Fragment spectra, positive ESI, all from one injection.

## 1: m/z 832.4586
strong (>30%): 70.066 [C4H8N+] 86.097 [C5H12N+] 141.102 [C7H13N2O+] 157.134 [C8H17N2O+] 169.097 [C8H13N2O2+] 268.165 [C13H22N3O3+]
medium (5-30%): 72.081 [C4H10N+] 185.129 [C9H17N2O2+] 216.098 433.246
-> Ion formula probably C39H62N9O11+. A better scan would help confirm this. RT 193 s.

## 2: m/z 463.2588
strong (>30%): 86.097 [C5H12N+] 173.129 [C8H17N2O2+]
medium (5-30%): 70.066 [C4H8N+] 120.081 [C8H10N+] 150.059 [C5H12NO2S+] 201.123 [C9H17N2O3+] 263.142 [C11H23N2O3S+]
weak (<5%): 69.070 [C5H9+] 72.081 [C4H10N+] 87.056 [C3H7N2O+]
-> Ion C20H39N4O6S+, likely [M+H]+ of C20H38N4O6S; structure open. RT 173 s.

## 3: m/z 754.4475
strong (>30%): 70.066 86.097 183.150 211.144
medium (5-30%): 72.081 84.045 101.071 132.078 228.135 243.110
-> Low-mass fragments fit 101.071 C4H9N2O+, 86.097 C5H12N+, 84.045 C4H6NO+, 72.081 C4H10N+, 70.066 C4H8N+. No confident formula. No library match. RT 172 s.

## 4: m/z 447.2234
strong (>30%): 86.097 [C5H12N+] 130.065 [C9H8N+] 159.092 [C10H11N2+] 170.060 [C11H8NO+] 216.102 [C13H14NO2+]
medium (5-30%): 70.065 [C4H8N+] 225.102 [C14H13N2O+] 288.134 [C15H18N3O3+] 299.102 [C16H15N2O4+] 316.129 [C16H18N3O4+]
-> [M+H]+ of C22H30N4O6; a weak lead is CCC(C)C(NC(=O)C(CCC(=O)O)NC(=O)C(N)Cc1c[nH]c2ccccc12)C(=O)O or something close to it. Likely class: Polypeptides. RT 196 s.
Candidates for C22H30N4O6 [M+H]+, with the chance of each: CCC(C)C(NC(=O)C(CCC(=O)O)NC(=O)C(N)Cc1c[nH]c2ccccc12)C(=O)O (25%); CC(C)CC(NC(=O)C(CCC(=O)O)NC(=O)C(N)Cc1c[nH]c2ccccc12)C(=O)O (6%); something else (69%)

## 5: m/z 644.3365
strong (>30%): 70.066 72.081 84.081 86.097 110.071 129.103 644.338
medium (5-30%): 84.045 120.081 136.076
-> Low-mass fragments fit 129.103 C6H13N2O+, 120.081 C8H10N+, 110.071 C5H8N3+, 86.097 C5H12N+, 84.081 C5H10N+, 84.045 C4H6NO+, 72.081 C4H10N+, 70.066 C4H8N+. No confident formula. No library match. RT 183 s.

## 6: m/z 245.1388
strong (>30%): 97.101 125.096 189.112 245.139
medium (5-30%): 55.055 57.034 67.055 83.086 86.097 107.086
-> Losses from the precursor: C6H10O5 to 83.086. Low-mass fragments fit 125.096 C8H13O+, 107.086 C8H11+, 97.101 C7H13+, 86.097 C5H12N+, 83.086 C6H11+, 67.055 C5H7+, 57.034 C3H5O+, 55.055 C4H7+. No confident formula. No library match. RT 180 s.

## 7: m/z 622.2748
strong (>30%): 60.045 [C2H6NO+] 70.066 [C4H8N+] 84.044 [C4H6NO+] 84.081 [C5H10N+] 86.097 [C5H12N+] 129.102 [C6H13N2O+] 502.233 622.274 [C31H41N3NaO9+ precursor]
medium (5-30%): 72.081 [C4H10N+] 106.050 [C3H8NO3+]
-> Ion C31H41N3NaO9+, likely [M+Na]+ of C31H41N3O9; structure open. This ion alone may not settle the call. RT 174 s.

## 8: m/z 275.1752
strong (>30%): 147.044 [C9H7O2+ coumaroyl acylium] 204.102 [C12H14NO2+ (piece *CCCNC(=O)C=Cc1ccc(O)cc1)] 275.175 [C16H23N2O2+ precursor]
medium (5-30%): 72.081 [C4H10N+ (piece *N1CCCC1)] 203.118 [C12H15N2O+]
weak (<5%): 70.065 86.097 114.156 170.186
-> [M+H]+ of C16H22N2O2, probably O=C(C=Cc1ccc(O)cc1)NCCCN1CCCC1. RT 178 s.
Candidates for C16H22N2O2 [M+H]+, with the chance of each: O=C(C=Cc1ccc(O)cc1)NCCCN1CCCC1 (73%); something else (27%)

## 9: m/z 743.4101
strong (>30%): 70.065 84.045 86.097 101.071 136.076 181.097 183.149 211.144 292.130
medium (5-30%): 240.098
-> Low-mass fragments fit 136.076 C8H10NO+, 101.071 C4H9N2O+, 86.097 C5H12N+, 84.045 C4H6NO+, 70.065 C4H8N+. No confident formula. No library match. RT 200 s.

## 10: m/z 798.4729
strong (>30%): 70.065 [C4H8N+] 86.097 [C5H12N+] 183.149 [C10H19N2O+] 211.144 [C11H19N2O2+] 413.276
medium (5-30%): 84.045 [C4H6NO+] 157.134 [C8H17N2O+] 185.129 [C9H17N2O2+] 202.083 [C7H12N3O4+] 282.181 [C14H24N3O3+]
-> Ion formula probably C36H64N9O11+. RT 200 s.

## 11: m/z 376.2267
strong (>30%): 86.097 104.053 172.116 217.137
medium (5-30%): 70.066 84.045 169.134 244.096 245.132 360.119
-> Low-mass fragments fit 86.097 C5H12N+, 84.045 C4H6NO+, 70.066 C4H8N+. Formula candidates: C17H34N3O4S+ (score 0.29, explains 83%). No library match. RT 181 s.

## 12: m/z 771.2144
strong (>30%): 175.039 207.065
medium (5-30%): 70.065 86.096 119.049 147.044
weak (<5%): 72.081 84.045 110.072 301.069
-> Low-mass fragments fit 86.096 C5H12N+, 70.065 C4H8N+. No confident formula. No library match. RT 187 s.

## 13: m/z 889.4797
strong (>30%): 70.065 [C4H8N+] 72.081 [C4H10N+] 86.097 [C5H12N+] 141.102 [C7H13N2O+] 169.097 [C8H13N2O2+] 171.113 [C8H15N2O2+] 182.082 [C9H12NO3+] 185.129 [C9H17N2O2+] 240.135 [C11H18N3O3+] 421.209
-> Ion C41H65N10O12+, likely [M+H]+ of C41H64N10O12; structure open. A better scan would help confirm this. RT 173 s.

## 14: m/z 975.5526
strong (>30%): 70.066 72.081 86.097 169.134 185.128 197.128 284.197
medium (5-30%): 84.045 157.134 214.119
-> Low-mass fragments fit 157.134 C8H17N2O+, 86.097 C5H12N+, 84.045 C4H6NO+, 72.081 C4H10N+, 70.066 C4H8N+. No confident formula. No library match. RT 192 s.

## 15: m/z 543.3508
strong (>30%): 70.065 [C4H8N+] 86.097 [C5H12N+]
medium (5-30%): 72.081 [C4H10N+] 84.081 [C5H10N+] 110.072 [C5H8N3+] 120.081 [C8H10N+] 186.088 [C7H12N3O3+] 199.180 [C11H23N2O+] 227.175 [C12H23N2O2+] 299.172 [C13H23N4O4+]
-> Ion C25H47N6O7+, likely [M+H]+ of C25H46N6O7; structure open. Likely class: Carboxylic acids and derivatives. A better scan would help confirm this. RT 176 s.

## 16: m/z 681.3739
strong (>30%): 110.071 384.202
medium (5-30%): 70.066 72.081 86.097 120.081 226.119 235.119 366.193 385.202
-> Low-mass fragments fit 120.081 C8H10N+, 110.071 C5H8N3+, 86.097 C5H12N+, 72.081 C4H10N+, 70.066 C4H8N+. No confident formula. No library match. RT 189 s.

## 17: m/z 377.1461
strong (>30%): 70.066 [C4H8N+] 86.097 [C5H12N+] 104.053 172.116 217.137 244.095 257.104 [C13H13N4O2+ (piece *Cn1c2nc(=O)[nH]c(=O)c-2nc2cc(C)c(C)cc21)] 360.119 [C17H18N3O6+]
medium (5-30%): 84.045 [C4H6NO+] 169.134 [C9H17N2O+]
-> [M+H]+ of C17H20N4O6, probably Riboflavin, Cc1cc2nc3c(=O)[nH]c(=O)nc-3n(CC(O)C(O)C(O)CO)c2cc1C. Likely class: Pteridines and derivatives. A better scan would help confirm this. RT 180 s.
Candidates for C17H20N4O6 [M+H]+, with the chance of each: Riboflavin, Cc1cc2nc3c(=O)[nH]c(=O)nc-3n(CC(O)C(O)C(O)CO)c2cc1C (73%); something else (27%)

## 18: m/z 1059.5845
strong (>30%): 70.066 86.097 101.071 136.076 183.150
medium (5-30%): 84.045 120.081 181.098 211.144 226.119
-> Low-mass fragments fit 120.081 C8H10N+, 101.071 C4H9N2O+, 86.097 C5H12N+, 84.045 C4H6NO+, 70.066 C4H8N+. No confident formula. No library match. RT 199 s.

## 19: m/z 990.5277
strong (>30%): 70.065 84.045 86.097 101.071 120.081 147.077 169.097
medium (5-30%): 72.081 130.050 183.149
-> Low-mass fragments fit 147.077 C5H11N2O3+, 130.050 C5H8NO3+, 120.081 C8H10N+, 101.071 C4H9N2O+, 86.097 C5H12N+, 84.045 C4H6NO+, 72.081 C4H10N+, 70.065 C4H8N+. No confident formula. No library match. RT 195 s.

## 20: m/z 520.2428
strong (>30%): 86.097 [C5H12N+] 520.243 [C27H35N3NaO6+ precursor]
medium (5-30%): 70.066 [C4H8N+] 72.081 [C4H10N+] 84.081 [C5H10N+] 110.072 [C5H8N3+] 120.081 [C8H10N+] 344.193 [C17H27N3NaO3+]
weak (<5%): 129.102 [C6H13N2O+] 199.036 [C10H8NaO3+]
-> Ion C27H35N3NaO6+, likely [M+Na]+ of C27H35N3O6; structure open. RT 184 s.
Candidates for C27H35N3O6 [M+Na]+, with the chance of each: COc1cc(C=CC(=O)NCCCN(CCCCN)C(=O)C=Cc2ccc(O)c(OC)c2)ccc1O (7%); COc1cc(C=CC(=O)NCCCCN(CCCN)C(=O)C=Cc2ccc(O)c(OC)c2)ccc1O (4%); Di-feruloyl-spermidine, COc1cc(C=CC(=O)NCCCCNCCCNC(=O)C=Cc2ccc(O)c(OC)c2)ccc1O (4%); something else (85%)

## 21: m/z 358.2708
strong (>30%): 86.097 [C5H12N+] 199.181 [C11H23N2O+]
medium (5-30%): 70.065 [C4H8N+] 227.176 [C12H23N2O2+] 245.187 [C12H25N2O3+]
weak (<5%): 120.081 200.185
-> Ion C18H36N3O4+, likely [M+H]+ of C18H35N3O4; structure open. RT 188 s.
Candidates for C18H35N3O4 [M+H]+, with the chance of each: Leu-leu-leu, CC(C)CC(N)C(=O)NC(CC(C)C)C(=O)NC(CC(C)C)C(=O)O (15%); Ile-Ile-Ile, CCC(C)C(N)C(=O)NC(C(=O)NC(C(=O)O)C(C)CC)C(C)CC (4%); something else (81%)

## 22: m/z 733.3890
strong (>30%): 70.066 [C4H8N+] 72.081 [C4H10N+] 86.097 [C5H12N+] 141.103 [C7H13N2O+] 169.097 [C8H13N2O2+] 240.135 [C11H18N3O3+] 405.213
medium (5-30%): 87.055 [C3H7N2O+] 115.087 [C5H11N2O+] 266.113 [C12H16N3O4+]
-> Ion C34H53N8O10+, likely [M+H]+ of C34H52N8O10; structure open. Likely class: Polypeptides. RT 174 s.

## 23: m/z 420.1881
strong (>30%): 136.076 [C8H10NO+]
medium (5-30%): 70.065 [C4H8N+] 84.045 [C4H6NO+] 86.097 [C5H12N+] 101.071 [C4H9N2O+] 181.097 [C9H13N2O2+] 292.129 [C14H18N3O4+] 362.673
weak (<5%): 120.081 [C8H10N+] 275.103 [C14H15N2O4+]
-> Ion formula probably C19H26N5O6+. RT 200 s.

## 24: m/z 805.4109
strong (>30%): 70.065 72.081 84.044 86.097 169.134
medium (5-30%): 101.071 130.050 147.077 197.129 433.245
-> Low-mass fragments fit 147.077 C5H11N2O3+, 130.050 C5H8NO3+, 101.071 C4H9N2O+, 86.097 C5H12N+, 84.044 C4H6NO+, 72.081 C4H10N+, 70.065 C4H8N+. No confident formula. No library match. RT 191 s.

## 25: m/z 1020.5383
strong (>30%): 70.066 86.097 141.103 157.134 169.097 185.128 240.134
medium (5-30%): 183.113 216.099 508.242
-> Low-mass fragments fit 157.134 C8H17N2O+, 141.103 C7H13N2O+, 86.097 C5H12N+, 70.066 C4H8N+. No confident formula. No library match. RT 184 s.

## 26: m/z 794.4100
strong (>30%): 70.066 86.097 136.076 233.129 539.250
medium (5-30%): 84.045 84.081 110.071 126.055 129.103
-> Low-mass fragments fit 129.103 C6H13N2O+, 126.055 C6H8NO2+, 110.071 C5H8N3+, 86.097 C5H12N+, 84.081 C5H10N+, 84.045 C4H6NO+, 70.066 C4H8N+. No confident formula. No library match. RT 180 s.

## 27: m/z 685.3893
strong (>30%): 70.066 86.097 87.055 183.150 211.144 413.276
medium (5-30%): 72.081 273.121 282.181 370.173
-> Low-mass fragments fit 87.055 C3H7N2O+, 86.097 C5H12N+, 72.081 C4H10N+, 70.066 C4H8N+. No confident formula. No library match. RT 187 s.

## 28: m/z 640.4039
strong (>30%): 70.066 [C4H8N+] 86.097 [C5H12N+] 183.149 [C10H19N2O+] 211.144 [C11H19N2O2+]
medium (5-30%): 72.081 [C4H10N+] 84.044 [C4H6NO+] 214.155 [C10H20N3O2+] 300.192 331.080 332.085 [C10H14N5O8+]
-> Ion formula probably C30H54N7O8+. RT 194 s.

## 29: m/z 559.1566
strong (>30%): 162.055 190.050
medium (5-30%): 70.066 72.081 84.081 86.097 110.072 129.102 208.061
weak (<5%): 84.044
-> Low-mass fragments fit 129.102 C6H13N2O+, 86.097 C5H12N+, 84.081 C5H10N+, 72.081 C4H10N+, 70.066 C4H8N+. Formula candidates: C18H33N4O12P2+ (score 0.14, explains 92%). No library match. RT 181 s.

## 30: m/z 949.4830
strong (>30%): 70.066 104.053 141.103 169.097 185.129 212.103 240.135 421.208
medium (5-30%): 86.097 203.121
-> Low-mass fragments fit 141.103 C7H13N2O+, 86.097 C5H12N+, 70.066 C4H8N+. No confident formula. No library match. RT 190 s.

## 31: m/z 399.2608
strong (>30%): 86.097 [C5H12N+] 116.071 [C5H10NO2+] 143.118 [C7H15N2O+]
medium (5-30%): 70.065 [C4H8N+] 72.081 [C4H10N+] 171.114 [C8H15N2O2+] 229.155 [C11H21N2O3+] 284.197 [C14H26N3O3+]
weak (<5%): 75.056 84.081 [C5H10N+]
-> [M+H]+ of C19H34N4O5; a weak lead is Ile-Gly-Leu-Pro, CCC(C)C(N)C(=O)NCC(=O)NC(CC(C)C)C(=O)N1CCCC1C(=O)O or something close to it. RT 182 s.

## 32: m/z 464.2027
strong (>30%): 86.097 [C5H12N+] 104.107 [C5H14NO+] 405.129 [C15H27NaO9P+]
medium (5-30%): 70.065 [C4H8N+] 72.081 [C4H10N+] 120.081 [C8H10N+] 146.982 [C2H5NaO4P+] 281.137 [C13H22NaO5+] 464.203 [C18H36NNaO9P+ precursor]
weak (<5%): 110.072
-> Ion formula probably C18H36NNaO9P+. A better scan would help confirm this. RT 194 s.

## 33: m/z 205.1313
strong (>30%): 178.120 [C9H17NNaO+] 205.132 [C10H18N2NaO+ precursor]
medium (5-30%): 146.060 188.071
weak (<5%): 54.077 69.991
-> Ion formula probably C10H18N2NaO+. RT 200 s.

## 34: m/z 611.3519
strong (>30%): 70.066 [C4H8N+] 84.045 [C4H6NO+] 86.097 [C5H12N+] 101.071 [C4H9N2O+]
medium (5-30%): 72.081 [C4H10N+] 129.066 [C5H9N2O2+] 239.115 [C10H15N4O3+] 240.098 242.150 [C11H20N3O3+] 257.125
-> Ion formula probably C27H47N8O8+. This ion alone may not settle the call. RT 177 s.

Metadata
Sample origin: Mus musculus
MS platform: Q Exactive
Preparation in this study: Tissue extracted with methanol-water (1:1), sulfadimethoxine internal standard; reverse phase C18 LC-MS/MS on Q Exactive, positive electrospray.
Sample: method: reverse phase C18, positive ESI, Q Exactive; material: stomach; extract: methanol-water (1:1)
Data set: ABX 3D Mouse Plates 1-16
Keywords: 3DMouse
